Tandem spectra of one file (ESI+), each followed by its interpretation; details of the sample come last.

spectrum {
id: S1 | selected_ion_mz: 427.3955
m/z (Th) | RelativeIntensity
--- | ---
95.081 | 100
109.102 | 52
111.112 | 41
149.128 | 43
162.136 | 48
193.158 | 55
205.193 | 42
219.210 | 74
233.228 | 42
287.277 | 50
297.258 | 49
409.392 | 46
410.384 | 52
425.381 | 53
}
Ion formula C30H51O+; adduct and structure open. This scan alone may not settle the call. RT 6.6 min.

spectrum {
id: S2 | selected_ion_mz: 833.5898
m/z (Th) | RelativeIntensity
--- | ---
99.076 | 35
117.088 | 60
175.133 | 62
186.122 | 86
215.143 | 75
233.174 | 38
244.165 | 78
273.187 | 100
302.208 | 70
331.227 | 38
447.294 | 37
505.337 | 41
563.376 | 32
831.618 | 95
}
Best ion formula, uncertain: C48H83NO8P+. The selected precursor is its M+1 isotope peak. RT 6.5 min.

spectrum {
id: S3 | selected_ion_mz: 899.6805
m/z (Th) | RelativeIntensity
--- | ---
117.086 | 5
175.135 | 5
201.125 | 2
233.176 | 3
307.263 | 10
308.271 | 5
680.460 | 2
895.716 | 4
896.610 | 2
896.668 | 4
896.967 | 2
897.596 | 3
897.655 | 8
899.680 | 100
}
Unassigned. RT 6.5 min.

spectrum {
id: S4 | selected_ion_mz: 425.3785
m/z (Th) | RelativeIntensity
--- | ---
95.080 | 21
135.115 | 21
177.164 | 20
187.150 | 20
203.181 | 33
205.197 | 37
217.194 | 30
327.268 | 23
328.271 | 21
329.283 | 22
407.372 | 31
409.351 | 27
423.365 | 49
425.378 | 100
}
Ion formula C30H49O+; adduct and structure open. RT 6.7 min.

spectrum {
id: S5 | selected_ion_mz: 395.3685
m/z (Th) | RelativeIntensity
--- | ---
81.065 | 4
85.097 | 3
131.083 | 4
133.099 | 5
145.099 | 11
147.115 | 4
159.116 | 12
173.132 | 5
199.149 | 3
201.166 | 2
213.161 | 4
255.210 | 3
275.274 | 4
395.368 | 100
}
Best ion formula, uncertain: C29H47+. Likely class: Steroids and steroid derivatives. (p = 0.88). RT 6.7 min.
Assigned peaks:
395.368 C29H47+ precursor
275.274 C20H35+ loss of C9H12
255.210 C19H27+ loss of C10H20
213.161 C16H21+ loss of C13H26
199.149 C15H19+ loss of C14H28
173.132 C13H17+
159.116 C12H15+
145.099 C11H13+
Chance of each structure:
Ikshusterol, CCC(CCC(C)C1CCC2C3C(O)C=C4CC(O)CCC4(C)C3CCC12C)C(C)C as [M+H-2H2O]+ 19%
Stigmast-4-ene-3,6-diol, CCC(CCC(C)C1CCC2C3CC(O)C4=CC(O)CCC4(C)C3CCC12C)C(C)C as [M+H-2H2O]+ 4%
CCC(CCC(C)C1CCC2C3C=CC4=CC=CCC4(C)C3CCC12C)C(C)C as [M+H]+ 4%
none of these 73%

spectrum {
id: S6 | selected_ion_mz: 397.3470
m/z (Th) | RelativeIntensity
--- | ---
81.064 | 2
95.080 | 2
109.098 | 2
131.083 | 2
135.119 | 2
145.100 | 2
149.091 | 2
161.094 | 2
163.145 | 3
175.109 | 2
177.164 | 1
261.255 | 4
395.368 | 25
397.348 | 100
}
Best ion formula, uncertain: C28H45O+. RT 6.8 min.

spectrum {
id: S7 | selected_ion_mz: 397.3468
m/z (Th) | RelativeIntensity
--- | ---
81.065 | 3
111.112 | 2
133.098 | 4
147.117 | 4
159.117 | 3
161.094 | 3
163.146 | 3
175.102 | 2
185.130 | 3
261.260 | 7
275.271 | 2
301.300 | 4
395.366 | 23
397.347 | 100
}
Ion formula C28H45O+; adduct and structure open. This scan alone may not settle the call. RT 6.8 min.

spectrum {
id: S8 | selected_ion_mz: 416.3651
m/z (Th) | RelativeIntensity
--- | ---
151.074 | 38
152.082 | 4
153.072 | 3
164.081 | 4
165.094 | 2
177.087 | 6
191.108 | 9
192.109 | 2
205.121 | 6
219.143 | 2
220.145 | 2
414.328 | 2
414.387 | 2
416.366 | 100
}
Candidate ion formulas, none certain: C24H51NO2P+ 0.32; C26H46N3O+ 0.19. RT 6.8 min.

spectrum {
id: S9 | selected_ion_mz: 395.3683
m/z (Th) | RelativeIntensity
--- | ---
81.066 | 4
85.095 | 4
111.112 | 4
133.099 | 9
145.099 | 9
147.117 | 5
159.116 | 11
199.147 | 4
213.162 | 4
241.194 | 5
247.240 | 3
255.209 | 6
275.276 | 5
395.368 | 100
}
Best ion formula, uncertain: C29H47+. This scan alone may not settle the call. (p = 0.81). RT 6.5 min.
Assigned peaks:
395.368 C29H47+ precursor
255.209 C19H27+ loss of C10H20
247.240 C18H31+ loss of C11H16
241.194 C18H25+ loss of C11H22
213.162 C16H21+ loss of C13H26
199.147 C15H19+ loss of C14H28
159.116 C12H15+
147.117 C11H15+
145.099 C11H13+
133.099 C10H13+
Chance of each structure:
Ikshusterol, CCC(CCC(C)C1CCC2C3C(O)C=C4CC(O)CCC4(C)C3CCC12C)C(C)C as [M+H-2H2O]+ 27%
CCC(CCC(C)C1CCC2C3C=CC4=CC=CCC4(C)C3CCC12C)C(C)C as [M+H]+ 6%
CCC(C=CC(C)C1CCC2C3CC=C4CC=CCC4(C)C3CCC12C)C(C)C as [M+H]+ 4%
none of these 63%

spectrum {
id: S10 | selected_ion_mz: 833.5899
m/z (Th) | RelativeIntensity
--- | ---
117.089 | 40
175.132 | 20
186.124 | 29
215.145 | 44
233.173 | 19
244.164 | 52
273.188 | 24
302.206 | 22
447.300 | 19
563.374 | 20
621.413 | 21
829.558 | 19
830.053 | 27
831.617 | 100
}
Best ion formula, uncertain: C48H83NO8P+. The selected precursor is its M+1 isotope peak. RT 6.5 min.

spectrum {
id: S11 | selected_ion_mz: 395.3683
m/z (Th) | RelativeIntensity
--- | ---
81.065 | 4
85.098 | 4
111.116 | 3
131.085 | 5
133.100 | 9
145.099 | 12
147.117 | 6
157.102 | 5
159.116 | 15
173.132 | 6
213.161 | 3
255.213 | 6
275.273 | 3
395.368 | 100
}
Best ion formula, uncertain: C29H47+. Likely class: Steroids and steroid derivatives. (p = 0.88). RT 6.7 min.
Assigned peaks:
395.368 C29H47+ precursor
275.273 C20H35+ loss of C9H12
213.161 C16H21+ loss of C13H26
173.132 C13H17+
159.116 C12H15+
157.102 C12H13+
147.117 C11H15+
145.099 C11H13+
133.100 C10H13+
131.085 C10H11+
111.116 C8H15+
Chance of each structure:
Ikshusterol, CCC(CCC(C)C1CCC2C3C(O)C=C4CC(O)CCC4(C)C3CCC12C)C(C)C as [M+H-2H2O]+ 19%
Stigmast-4-ene-3,6-diol, CCC(CCC(C)C1CCC2C3CC(O)C4=CC(O)CCC4(C)C3CCC12C)C(C)C as [M+H-2H2O]+ 4%
CCC(CCC(C)C1CCC2C3C=CC4=CC=CCC4(C)C3CCC12C)C(C)C as [M+H]+ 4%
none of these 73%

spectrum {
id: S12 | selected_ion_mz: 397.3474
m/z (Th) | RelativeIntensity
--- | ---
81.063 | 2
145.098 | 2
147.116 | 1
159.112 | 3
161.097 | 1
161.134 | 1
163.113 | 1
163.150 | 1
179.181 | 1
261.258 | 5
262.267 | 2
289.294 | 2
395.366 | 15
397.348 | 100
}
Best ion formula, uncertain: C28H45O+. This scan alone may not settle the call. RT 6.8 min.

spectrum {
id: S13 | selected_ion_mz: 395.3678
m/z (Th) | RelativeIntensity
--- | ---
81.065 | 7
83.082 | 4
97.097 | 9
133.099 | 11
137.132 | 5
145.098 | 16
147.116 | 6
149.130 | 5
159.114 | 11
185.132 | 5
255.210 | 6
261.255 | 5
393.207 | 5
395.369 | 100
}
Best ion formula, uncertain: C29H47+. RT 6.7 min.

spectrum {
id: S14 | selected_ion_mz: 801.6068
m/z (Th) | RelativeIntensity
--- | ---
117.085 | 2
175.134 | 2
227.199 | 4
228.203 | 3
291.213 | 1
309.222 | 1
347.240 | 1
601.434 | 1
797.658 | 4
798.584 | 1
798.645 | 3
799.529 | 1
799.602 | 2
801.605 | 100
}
Not annotated. RT 6.7 min.

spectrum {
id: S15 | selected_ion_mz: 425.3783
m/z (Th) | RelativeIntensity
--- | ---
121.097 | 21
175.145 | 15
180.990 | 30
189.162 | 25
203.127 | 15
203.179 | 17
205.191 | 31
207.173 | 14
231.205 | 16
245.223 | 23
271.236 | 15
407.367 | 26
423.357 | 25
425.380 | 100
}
Precursor loses H2O to 407.367. RT 6.5 min.

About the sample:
Organism: Homo sapiens
Instrument: maXis
Study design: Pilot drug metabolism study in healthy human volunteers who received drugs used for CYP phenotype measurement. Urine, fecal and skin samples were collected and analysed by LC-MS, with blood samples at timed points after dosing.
Material: skin
Clinical group: healthy
Data set: DrugMetabolism
Keywords: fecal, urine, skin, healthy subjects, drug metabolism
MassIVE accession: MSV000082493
